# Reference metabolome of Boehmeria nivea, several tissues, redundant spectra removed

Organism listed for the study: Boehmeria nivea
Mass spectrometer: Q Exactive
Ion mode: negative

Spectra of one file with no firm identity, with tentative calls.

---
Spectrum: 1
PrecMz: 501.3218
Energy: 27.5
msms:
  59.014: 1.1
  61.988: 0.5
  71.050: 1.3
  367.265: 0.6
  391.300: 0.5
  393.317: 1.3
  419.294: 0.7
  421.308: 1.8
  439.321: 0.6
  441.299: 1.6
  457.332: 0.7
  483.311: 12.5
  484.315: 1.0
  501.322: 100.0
The ion is C30H45O6-.

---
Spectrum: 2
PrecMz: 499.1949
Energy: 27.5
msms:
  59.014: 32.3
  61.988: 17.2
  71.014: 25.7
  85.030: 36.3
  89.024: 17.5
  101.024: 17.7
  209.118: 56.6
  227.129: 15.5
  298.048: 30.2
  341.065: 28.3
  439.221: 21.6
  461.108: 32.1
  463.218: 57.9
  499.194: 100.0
By mass alone: 101.024 C4H5O3-, 89.024 C3H5O3-, 85.030 C4H5O2-, 71.014 C3H3O2-, 59.014 C2H3O2-.

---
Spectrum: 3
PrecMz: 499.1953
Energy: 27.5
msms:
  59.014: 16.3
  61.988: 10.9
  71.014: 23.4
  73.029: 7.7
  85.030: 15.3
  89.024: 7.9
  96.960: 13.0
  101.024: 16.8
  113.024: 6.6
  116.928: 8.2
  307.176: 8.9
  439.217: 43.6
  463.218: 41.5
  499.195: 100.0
The ion is C21H36ClO11-.
Annotated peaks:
59.014 C2H3O2-
71.014 C3H3O2-
73.029 C3H5O2-
85.030 C4H5O2-
89.024 C3H5O3-
101.024 C4H5O3-
113.024 C5H5O3-
463.218 C21H35O11- loss of HCl
499.195 C21H36ClO11- precursor

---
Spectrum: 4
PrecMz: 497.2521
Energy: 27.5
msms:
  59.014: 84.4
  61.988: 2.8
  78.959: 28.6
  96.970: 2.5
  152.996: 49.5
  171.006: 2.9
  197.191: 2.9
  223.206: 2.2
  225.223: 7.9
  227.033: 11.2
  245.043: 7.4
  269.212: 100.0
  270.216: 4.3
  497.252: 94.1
A weak lead: LPG 16:1;O, C22H43O10P, [M-H]-.
Annotated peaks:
59.014 C2H3O2-
78.959 O3P-
152.996 C3H6O5P-
225.223 C15H29O-
227.033 C6H12O7P-
245.043 C6H14O8P-
269.212 C16H29O3-
497.252 C22H42O10P- precursor

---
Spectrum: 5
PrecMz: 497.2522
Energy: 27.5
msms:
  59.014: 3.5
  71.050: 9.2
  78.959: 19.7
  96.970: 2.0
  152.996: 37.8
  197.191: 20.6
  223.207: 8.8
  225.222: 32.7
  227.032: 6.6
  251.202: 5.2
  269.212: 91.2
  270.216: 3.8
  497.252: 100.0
The ion is C22H42O10P-. Likely class: Glycerophospholipids.
Annotated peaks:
71.050 C4H7O-
78.959 O3P-
152.996 C3H6O5P-
197.191 C13H25O-
223.207 C15H27O-
225.222 C15H29O-
227.032 C6H12O7P-
251.202 C16H27O2-
497.252 C22H42O10P- precursor

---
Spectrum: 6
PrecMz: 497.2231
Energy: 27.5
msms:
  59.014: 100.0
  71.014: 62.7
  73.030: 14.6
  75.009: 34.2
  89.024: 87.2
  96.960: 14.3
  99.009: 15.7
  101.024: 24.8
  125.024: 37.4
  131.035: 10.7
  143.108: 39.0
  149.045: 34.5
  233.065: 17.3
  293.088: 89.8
Tentative composition C21H37O13-.
Annotated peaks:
59.014 C2H3O2-
71.014 C3H3O2-
73.030 C3H5O2-
75.009 C2H3O3-
89.024 C3H5O3-
99.009 C4H3O3-
101.024 C4H5O3-
125.024 C6H5O3-
131.035 C5H7O4-
143.108 C8H15O2-
149.045 C5H9O5-

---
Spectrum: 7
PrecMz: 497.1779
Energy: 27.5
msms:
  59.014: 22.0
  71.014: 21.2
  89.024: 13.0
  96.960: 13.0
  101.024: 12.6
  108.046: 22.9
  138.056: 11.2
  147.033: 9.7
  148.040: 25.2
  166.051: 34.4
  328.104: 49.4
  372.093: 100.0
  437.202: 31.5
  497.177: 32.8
By mass alone: 148.040 C8H6NO2-, 138.056 C7H8NO2-, 108.046 C6H6NO-, 101.024 C4H5O3-, 89.024 C3H5O3-, 71.014 C3H3O2-, 59.014 C2H3O2-.

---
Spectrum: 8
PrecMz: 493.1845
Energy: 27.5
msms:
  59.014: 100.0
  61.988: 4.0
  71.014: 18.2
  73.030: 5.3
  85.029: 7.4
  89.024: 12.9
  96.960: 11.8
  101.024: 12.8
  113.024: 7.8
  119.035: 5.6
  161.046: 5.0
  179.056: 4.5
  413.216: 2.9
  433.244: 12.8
Tentative composition C22H34ClO10-.
Annotated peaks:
59.014 C2H3O2-
71.014 C3H3O2-
73.030 C3H5O2-
85.029 C4H5O2-
89.024 C3H5O3-
101.024 C4H5O3-
113.024 C5H5O3-
119.035 C4H7O4-
161.046 C6H9O5-
179.056 C6H11O6-
Ranked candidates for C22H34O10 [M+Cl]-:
CC1=CC(=O)CC(C)(C)C1CCC(C)OC1OC(COC(=O)CC(=O)O)C(O)C(O)C1O (0.18)
none of these (0.82)
